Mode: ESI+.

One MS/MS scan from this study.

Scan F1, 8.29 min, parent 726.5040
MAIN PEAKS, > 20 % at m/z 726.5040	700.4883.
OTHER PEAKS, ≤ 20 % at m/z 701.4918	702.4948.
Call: [M+Na]+ of PC 30:1, C38H74NO8P. A better scan would help confirm this.
Peak formulas, by exact mass: 726.5040 = C38H74NNaO8P+ (precursor); 700.4883 = C36H72NNaO8P+ (loss of C2H2)
